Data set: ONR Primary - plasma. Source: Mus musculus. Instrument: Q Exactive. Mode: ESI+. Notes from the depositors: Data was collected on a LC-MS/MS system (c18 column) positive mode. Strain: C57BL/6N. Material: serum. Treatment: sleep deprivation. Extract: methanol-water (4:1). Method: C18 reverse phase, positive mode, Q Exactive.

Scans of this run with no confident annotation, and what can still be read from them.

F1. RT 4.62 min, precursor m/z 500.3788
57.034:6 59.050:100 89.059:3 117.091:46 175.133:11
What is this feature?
Likely PPG (8), CC(O)COC(C)COC(C)COC(C)COC(C)COC(C)COC(C)COC(C)CO (C24H50O9, [M+NH4]+). Class: Organooxygen compounds. (p = 0.72).
Structure candidates for C24H50O9 [M+NH4]+, most likely first: PPG (8), CC(O)COC(C)COC(C)COC(C)COC(C)COC(C)COC(C)COC(C)CO 0.72; CC(O)COC(C)COC(C)COC(C)COCC(C)OCC(C)OCC(C)OCC(C)O 0.06; none of these 0.22
Peak assignments: 175.133 C9H19O3+; 117.091 C6H13O2+; 59.050 C3H7O+; 57.034 C3H5O+

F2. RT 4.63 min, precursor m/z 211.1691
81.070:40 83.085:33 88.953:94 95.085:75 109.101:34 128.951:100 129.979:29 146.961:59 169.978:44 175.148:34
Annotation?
Ion formula probably C13H23O2+. Some main peaks are unassigned, so the spectrum may be mixed.

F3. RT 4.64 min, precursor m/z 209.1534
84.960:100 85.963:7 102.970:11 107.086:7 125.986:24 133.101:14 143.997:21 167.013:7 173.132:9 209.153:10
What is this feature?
Composition C13H21O2+; not identified further. A better scan would help confirm this. Some main peaks are unassigned, so the spectrum may be mixed.

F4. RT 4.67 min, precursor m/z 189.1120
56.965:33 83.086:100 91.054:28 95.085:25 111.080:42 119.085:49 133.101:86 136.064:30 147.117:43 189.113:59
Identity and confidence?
Tentatively Azelaic acid, O=C(O)CCCCCCCC(=O)O or a related isomer (C9H16O4, [M+H]+).

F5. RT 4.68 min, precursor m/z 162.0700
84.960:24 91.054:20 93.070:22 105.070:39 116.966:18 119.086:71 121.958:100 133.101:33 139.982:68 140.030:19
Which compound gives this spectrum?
No annotation.

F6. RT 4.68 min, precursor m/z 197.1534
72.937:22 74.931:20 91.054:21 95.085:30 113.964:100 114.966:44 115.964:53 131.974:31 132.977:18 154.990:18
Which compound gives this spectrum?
Ion formula probably C12H21O2+. Some main peaks are unassigned, so the spectrum may be mixed.

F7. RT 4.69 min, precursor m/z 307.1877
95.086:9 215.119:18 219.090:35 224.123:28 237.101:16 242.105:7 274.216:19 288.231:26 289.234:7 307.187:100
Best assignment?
Composition C16H28NaO4+; not identified further. This ion alone may not settle the call.

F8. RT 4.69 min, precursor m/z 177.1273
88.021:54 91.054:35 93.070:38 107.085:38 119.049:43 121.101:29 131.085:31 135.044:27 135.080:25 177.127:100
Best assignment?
Composition C12H17O+; not identified further. (p = 1.00).
Peak assignments: 177.127 C12H17O+ (precursor); 135.080 C9H11O+ loss of C3H6; 131.085 C10H11+ loss of C2H6O; 121.101 C9H13+ loss of C3H4O; 119.049 C8H7O+ loss of C4H10; 107.085 C8H11+ loss of C4H6O; 93.070 C7H9+ loss of C5H8O; 91.054 C7H7+ loss of C5H10O

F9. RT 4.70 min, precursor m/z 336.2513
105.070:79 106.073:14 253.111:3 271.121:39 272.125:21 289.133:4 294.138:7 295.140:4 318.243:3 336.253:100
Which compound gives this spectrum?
Ion formula probably C20H34NO3+. (p = 0.78).
Peak assignments: 336.253 C20H34NO3+ (precursor); 318.243 C20H32NO2+ loss of H2O; 105.070 C8H9+

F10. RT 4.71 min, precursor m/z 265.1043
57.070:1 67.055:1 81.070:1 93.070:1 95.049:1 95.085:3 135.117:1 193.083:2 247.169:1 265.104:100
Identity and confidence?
Ion formula probably C12H18NaO5+. A better scan would help confirm this. (p = 0.74).
Peak assignments: 265.104 C12H18NaO5+ (precursor); 193.083 C9H14NaO3+ loss of C3H4O2; 135.117 C10H15+; 95.085 C7H11+; 95.049 C6H7O+; 93.070 C7H9+; 81.070 C6H9+; 67.055 C5H7+; 57.070 C4H9+

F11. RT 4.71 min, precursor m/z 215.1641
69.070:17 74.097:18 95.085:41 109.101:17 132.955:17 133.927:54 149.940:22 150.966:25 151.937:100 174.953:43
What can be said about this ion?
C12H23O3+; most likely C12H22O3 as [M+H]+. No structure assigned. Some main peaks are unassigned, so the spectrum may be mixed.

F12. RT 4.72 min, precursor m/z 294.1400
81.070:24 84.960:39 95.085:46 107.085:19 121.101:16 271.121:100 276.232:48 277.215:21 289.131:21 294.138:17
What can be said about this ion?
Low-mass fragments fit 81.070 C6H9+.

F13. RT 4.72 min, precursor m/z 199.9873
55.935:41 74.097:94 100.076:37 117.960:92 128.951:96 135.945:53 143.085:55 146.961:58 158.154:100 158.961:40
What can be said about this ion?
Reads as inorganic or metal-containing ion. (p = 0.80)

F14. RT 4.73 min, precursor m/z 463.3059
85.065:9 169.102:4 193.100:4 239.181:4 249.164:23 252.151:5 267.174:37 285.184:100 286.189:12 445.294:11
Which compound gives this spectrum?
C27H43O6+; most likely C27H42O6 as [M+H]+. No structure assigned. Class: Steroids and steroid derivatives. (p = 0.87).
Peak assignments: 445.294 C27H41O5+ loss of H2O; 285.184 C19H25O2+; 249.164 C19H21+; 193.100 C15H13+; 169.102 C13H13+; 85.065 C5H9O+

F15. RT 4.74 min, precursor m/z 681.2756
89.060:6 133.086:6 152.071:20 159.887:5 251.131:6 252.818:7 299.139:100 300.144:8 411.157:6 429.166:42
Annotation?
Low-mass fragments fit 152.071 C8H10NO2+, 133.086 C6H13O3+, 89.060 C4H9O2+.

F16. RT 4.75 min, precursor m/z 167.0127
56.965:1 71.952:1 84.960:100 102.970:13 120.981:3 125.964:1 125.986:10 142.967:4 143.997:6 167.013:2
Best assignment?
Reads as inorganic or metal-containing ion. (p = 0.80)

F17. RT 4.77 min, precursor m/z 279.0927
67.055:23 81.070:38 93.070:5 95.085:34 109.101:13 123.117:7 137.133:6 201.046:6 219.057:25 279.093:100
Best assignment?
Composition C18H16OP+; not identified further.

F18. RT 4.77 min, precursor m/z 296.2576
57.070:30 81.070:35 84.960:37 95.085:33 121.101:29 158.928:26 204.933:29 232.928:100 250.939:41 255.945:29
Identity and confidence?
Ion formula probably C18H34NO2+. A better scan would help confirm this.

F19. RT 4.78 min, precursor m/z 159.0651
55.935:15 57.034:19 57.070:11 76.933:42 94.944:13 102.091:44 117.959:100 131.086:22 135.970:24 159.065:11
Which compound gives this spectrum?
Reads as inorganic or metal-containing ion. A better scan would help confirm this. (p = 0.78)

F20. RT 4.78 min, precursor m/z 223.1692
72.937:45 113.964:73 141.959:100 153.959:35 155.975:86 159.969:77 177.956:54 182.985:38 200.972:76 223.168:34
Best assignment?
Ion formula probably C14H23O2+. Some main peaks are unassigned, so the spectrum may be mixed.

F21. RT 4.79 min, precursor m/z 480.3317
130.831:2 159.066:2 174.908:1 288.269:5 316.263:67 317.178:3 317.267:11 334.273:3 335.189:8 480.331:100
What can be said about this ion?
Ion formula probably C27H46NO6+. A better scan would help confirm this. (p = 0.90).
Peak assignments: 480.331 C27H46NO6+ (precursor); 334.273 C21H36NO2+; 316.263 C21H34NO+; 288.269 C20H34N+

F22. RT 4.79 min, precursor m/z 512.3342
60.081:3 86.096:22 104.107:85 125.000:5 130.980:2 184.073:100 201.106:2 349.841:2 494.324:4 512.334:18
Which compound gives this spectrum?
Tentatively the lipid LPC 16:0;O (C24H50NO8P, [M+H]+). (p = 0.99).
Peak assignments: 512.334 C24H51NO8P+ (precursor); 494.324 C24H49NO7P+ loss of H2O; 184.073 C5H15NO4P+; 125.000 C2H6O4P+; 104.107 C5H14NO+; 86.096 C5H12N+

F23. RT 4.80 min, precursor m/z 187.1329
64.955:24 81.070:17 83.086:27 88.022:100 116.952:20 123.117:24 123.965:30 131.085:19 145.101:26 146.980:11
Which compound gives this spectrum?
Ion formula probably C10H19O3+. This spectrum alone may not be enough to confirm it.

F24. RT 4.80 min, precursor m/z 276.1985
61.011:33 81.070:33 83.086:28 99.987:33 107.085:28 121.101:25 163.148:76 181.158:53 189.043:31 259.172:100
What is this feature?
Losses from the precursor: NH3 to 259.172. Formula candidates: C14H30NO2S+ 0.75. Top candidate: [M+H]+ of C14H29NO2S. Under C14H30NO2S+: peaks explained: 259.172 C14H27O2S+, 181.158 C12H21O+, 163.148 C12H19+, 121.101 C9H13+, 107.085 C8H11+, 83.086 C6H11+, 81.070 C6H9+, 61.011 C2H5S+.

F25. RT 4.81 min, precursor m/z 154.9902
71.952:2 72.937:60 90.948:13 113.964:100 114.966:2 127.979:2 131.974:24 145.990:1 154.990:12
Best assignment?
Reads as inorganic or metal-containing ion. (p = 0.80)

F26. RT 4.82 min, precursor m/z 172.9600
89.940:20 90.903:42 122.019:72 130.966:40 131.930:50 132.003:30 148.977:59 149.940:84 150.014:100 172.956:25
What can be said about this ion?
Reads as inorganic or metal-containing ion. (p = 0.80)

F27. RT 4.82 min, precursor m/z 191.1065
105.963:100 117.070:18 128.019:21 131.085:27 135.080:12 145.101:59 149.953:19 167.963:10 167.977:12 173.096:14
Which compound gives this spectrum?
Composition C12H15O2+; not identified further. Some main peaks are unassigned, so the spectrum may be mixed.

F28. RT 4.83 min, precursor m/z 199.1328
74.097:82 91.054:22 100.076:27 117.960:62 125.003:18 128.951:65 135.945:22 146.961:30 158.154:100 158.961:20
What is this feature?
Ion formula probably C11H19O3+. This spectrum alone may not be enough to confirm it. Some main peaks are unassigned, so the spectrum may be mixed.

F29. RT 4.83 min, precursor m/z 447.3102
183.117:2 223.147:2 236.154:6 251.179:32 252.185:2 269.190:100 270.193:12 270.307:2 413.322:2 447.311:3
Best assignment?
C27H43O5+; most likely C27H42O5 as [M+H]+. No structure assigned. Class: Steroids and steroid derivatives. A better scan would help confirm this. (p = 0.79).
Peak assignments: 447.311 C27H43O5+ (precursor); 269.190 C19H25O+

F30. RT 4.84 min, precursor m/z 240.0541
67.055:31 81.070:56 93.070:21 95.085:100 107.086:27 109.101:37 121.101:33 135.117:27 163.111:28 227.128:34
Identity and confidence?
Low-mass fragments fit 107.086 C8H11+, 95.085 C7H11+, 93.070 C7H9+, 81.070 C6H9+, 67.055 C5H7+.
